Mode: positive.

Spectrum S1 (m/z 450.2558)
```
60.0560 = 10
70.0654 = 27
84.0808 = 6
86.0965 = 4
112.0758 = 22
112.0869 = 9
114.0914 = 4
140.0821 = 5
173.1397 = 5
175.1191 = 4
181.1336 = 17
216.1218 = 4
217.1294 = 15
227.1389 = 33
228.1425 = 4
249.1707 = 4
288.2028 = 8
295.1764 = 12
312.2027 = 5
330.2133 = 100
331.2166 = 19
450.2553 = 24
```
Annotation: Ion formula probably C18H36N5O8+. Elutes at 0.8 min.
Fragment ions: m/z 450.2553 C18H36N5O8+ (precursor); m/z 330.2133 C14H28N5O4+; m/z 295.1764 C13H27O7+; m/z 288.2028 C12H26N5O3+; m/z 227.1389 C11H19N2O3+; m/z 217.1294 C8H17N4O3+; m/z 181.1336 C10H17N2O+; m/z 173.1397 C7H17N4O+; m/z 140.0821 C6H10N3O+; m/z 114.0914 C6H12NO+; m/z 112.0869 C5H10N3+; m/z 112.0758 C6H10NO+; m/z 84.0808 C5H10N+; m/z 70.0654 C4H8N+

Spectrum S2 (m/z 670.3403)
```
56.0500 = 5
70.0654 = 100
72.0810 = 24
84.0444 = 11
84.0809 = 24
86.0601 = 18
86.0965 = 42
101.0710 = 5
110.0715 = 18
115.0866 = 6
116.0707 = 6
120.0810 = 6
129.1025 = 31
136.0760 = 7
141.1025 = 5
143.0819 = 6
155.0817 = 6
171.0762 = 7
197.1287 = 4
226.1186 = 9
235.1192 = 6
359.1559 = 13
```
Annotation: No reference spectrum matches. Formula: undetermined. Fragments with one fitting formula: 171.0762 C7H11N2O3+, 155.0817 C7H11N2O2+, 143.0819 C6H11N2O2+, 136.0760 C8H10NO+, 129.1025 C6H13N2O+, 120.0810 C8H10N+, 116.0707 C5H10NO2+, 115.0866 C5H11N2O+, 110.0715 C5H8N3+, 86.0965 C5H12N+, 86.0601 C4H8NO+, 84.0809 C5H10N+, 84.0444 C4H6NO+, 72.0810 C4H10N+, 70.0654 C4H8N+, 56.0500 C3H6N+. Commonly read as 110.0715 (histidine immonium), 86.0965 (leucine or isoleucine immonium), 84.0809 (lysine or pipecolate immonium), though other structures fit. Elutes at 2.3 min.

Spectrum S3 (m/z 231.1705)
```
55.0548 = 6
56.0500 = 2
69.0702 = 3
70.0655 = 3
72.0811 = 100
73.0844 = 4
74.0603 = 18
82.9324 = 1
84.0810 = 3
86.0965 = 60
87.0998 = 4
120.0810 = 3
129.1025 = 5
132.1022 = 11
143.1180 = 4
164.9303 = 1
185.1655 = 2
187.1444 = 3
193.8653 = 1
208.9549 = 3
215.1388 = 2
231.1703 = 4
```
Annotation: C11H23N2O3+; most likely C11H22N2O3 as [M+H]+. No structure assigned. Likely class: Carboxylic acids and derivatives. Elutes at 1.6 min.
Fragment ions: m/z 231.1703 C11H23N2O3+ (precursor); m/z 132.1022 C6H14NO2+ (C5H9NO lost); m/z 129.1025 C6H13N2O+; m/z 86.0965 C5H12N+; m/z 74.0603 C3H8NO+; m/z 72.0811 C4H10N+; m/z 55.0548 C4H7+
Candidates for C11H22N2O3 [M+H]+, with the chance of each: 0.13 Valylleucine, CC(C)CC(NC(=O)C(N)C(C)C)C(=O)O; 0.09 ValylIsoleucine, CCC(C)C(NC(=O)C(N)C(C)C)C(=O)O; 0.78 not listed

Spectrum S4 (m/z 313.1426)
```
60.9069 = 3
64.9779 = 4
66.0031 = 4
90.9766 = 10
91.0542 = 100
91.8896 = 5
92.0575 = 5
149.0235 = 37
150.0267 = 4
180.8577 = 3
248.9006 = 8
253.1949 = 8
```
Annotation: Likely Benzyl butyl phthalate, CCCCOC(=O)c1ccccc1C(=O)OCc1ccccc1 or a close isomer (C19H20O4, [M+H]+). Likely class: Benzene and substituted derivatives. A better scan would help confirm this. Elutes at 5.7 min.
Fragment ions: m/z 149.0235 C8H5O3+; m/z 91.0542 C7H7+
Candidates for C19H20O4 [M+H]+, with the chance of each: 0.77 Benzyl butyl phthalate, CCCCOC(=O)c1ccccc1C(=O)OCc1ccccc1; 0.23 not listed

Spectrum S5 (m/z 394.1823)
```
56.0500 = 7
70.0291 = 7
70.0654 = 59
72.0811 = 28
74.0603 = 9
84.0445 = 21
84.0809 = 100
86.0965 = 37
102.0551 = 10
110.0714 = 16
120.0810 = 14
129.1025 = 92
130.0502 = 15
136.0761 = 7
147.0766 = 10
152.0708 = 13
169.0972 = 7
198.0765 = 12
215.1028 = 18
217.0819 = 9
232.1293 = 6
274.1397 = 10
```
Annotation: Ion formula probably C15H28N3O9+. This ion alone may not settle the call. Elutes at 0.5 min.
Fragment ions: m/z 274.1397 C11H20N3O5+; m/z 232.1293 C9H18N3O4+; m/z 217.0819 C8H13N2O5+; m/z 215.1028 C9H15N2O4+; m/z 198.0765 C9H12NO4+; m/z 169.0972 C8H13N2O2+; m/z 152.0708 C8H10NO2+; m/z 147.0766 C5H11N2O3+; m/z 136.0761 C8H10NO+; m/z 130.0502 C5H8NO3+; m/z 129.1025 C6H13N2O+; m/z 120.0810 C8H10N+; m/z 110.0714 C5H8N3+; m/z 102.0551 C4H8NO2+; m/z 86.0965 C5H12N+; m/z 84.0809 C5H10N+; m/z 84.0445 C4H6NO+; m/z 74.0603 C3H8NO+; m/z 72.0811 C4H10N+; m/z 70.0654 C4H8N+; m/z 70.0291 C3H4NO+; m/z 56.0500 C3H6N+

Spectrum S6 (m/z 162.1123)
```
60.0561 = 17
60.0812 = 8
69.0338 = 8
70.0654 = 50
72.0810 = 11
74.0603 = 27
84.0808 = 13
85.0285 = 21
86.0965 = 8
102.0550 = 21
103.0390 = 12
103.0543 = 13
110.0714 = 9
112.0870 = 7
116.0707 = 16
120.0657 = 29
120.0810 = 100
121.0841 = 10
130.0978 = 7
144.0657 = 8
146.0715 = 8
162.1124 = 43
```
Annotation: Ion formula probably C7H16NO3+. Elutes at 0.3 min.
Fragment ions: m/z 162.1124 C7H16NO3+ (precursor); m/z 120.0657 C4H10NO3+ (C3H6 lost); m/z 116.0707 C5H10NO2+ (C2H6O lost); m/z 103.0390 C4H7O3+ (C3H9N lost); m/z 102.0550 C4H8NO2+ (C3H8O lost); m/z 86.0965 C5H12N+ (C2H4O3 lost); m/z 85.0285 C4H5O2+ (C3H11NO lost); m/z 84.0808 C5H10N+ (C2H6O3 lost); m/z 74.0603 C3H8NO+ (C4H8O2 lost); m/z 72.0810 C4H10N+ (C3H6O3 lost); m/z 70.0654 C4H8N+ (C3H8O3 lost); m/z 69.0338 C4H5O+ (C3H11NO2 lost); m/z 60.0812 C3H10N+

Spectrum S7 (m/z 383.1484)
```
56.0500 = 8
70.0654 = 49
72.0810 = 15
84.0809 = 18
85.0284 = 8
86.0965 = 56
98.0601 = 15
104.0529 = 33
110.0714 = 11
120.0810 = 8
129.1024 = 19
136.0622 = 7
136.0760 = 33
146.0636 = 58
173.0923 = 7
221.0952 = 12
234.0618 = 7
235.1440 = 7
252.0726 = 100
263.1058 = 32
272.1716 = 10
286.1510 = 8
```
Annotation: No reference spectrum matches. Formula candidates: C14H27N2O8S+, score 0.28. Mass differences fit C6H10O5 to 221.0952. Fragments with one fitting formula: 173.0923 C7H13N2O3+, 136.0760 C8H10NO+, 136.0622 C5H6N5+, 129.1024 C6H13N2O+, 120.0810 C8H10N+, 110.0714 C5H8N3+, 98.0601 C5H8NO+, 86.0965 C5H12N+, 85.0284 C4H5O2+, 84.0809 C5H10N+, 72.0810 C4H10N+, 70.0654 C4H8N+, 56.0500 C3H6N+. Commonly read as 136.0760 (tyrosine immonium), 86.0965 (leucine or isoleucine immonium), 84.0809 (lysine or pipecolate immonium), though other structures fit. Elutes at 0.7 min.

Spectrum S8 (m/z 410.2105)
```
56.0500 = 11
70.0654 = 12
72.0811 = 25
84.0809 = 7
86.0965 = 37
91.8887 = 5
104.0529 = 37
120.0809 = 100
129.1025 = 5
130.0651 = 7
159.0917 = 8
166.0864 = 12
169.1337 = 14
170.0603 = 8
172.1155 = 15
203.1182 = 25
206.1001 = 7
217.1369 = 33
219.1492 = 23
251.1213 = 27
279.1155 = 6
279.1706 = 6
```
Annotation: [M+H]+ of C20H31N3O4S; a weak lead is Leu-Met-Phe, CSCCC(NC(=O)C(N)CC(C)C)C(=O)NC(Cc1ccccc1)C(=O)O or something close to it. Elutes at 3.0 min.
Fragment ions: m/z 279.1706 C15H23N2O3+; m/z 279.1155 C14H19N2O2S+; m/z 251.1213 C13H19N2OS+; m/z 219.1492 C13H19N2O+; m/z 217.1369 C10H21N2OS+; m/z 206.1001 C12H16NS+; m/z 203.1182 C12H15N2O+; m/z 172.1155 C9H18NS+; m/z 169.1337 C9H17N2O+; m/z 166.0864 C9H12NO2+; m/z 159.0917 C10H11N2+; m/z 130.0651 C9H8N+; m/z 129.1025 C6H13N2O+; m/z 120.0809 C8H10N+; m/z 104.0529 C4H10NS+; m/z 86.0965 C5H12N+; m/z 84.0809 C5H10N+; m/z 72.0811 C4H10N+; m/z 70.0654 C4H8N+; m/z 56.0500 C3H6N+

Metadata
Organism or sample type: Prevotella disiens
Instrument: Q Exactive
Preparation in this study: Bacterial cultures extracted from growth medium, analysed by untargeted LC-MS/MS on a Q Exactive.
Run details: strain: G000613345 | Prevotella disiens A022
Title: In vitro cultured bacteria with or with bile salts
Keywords: Bile acids, Mono-culture
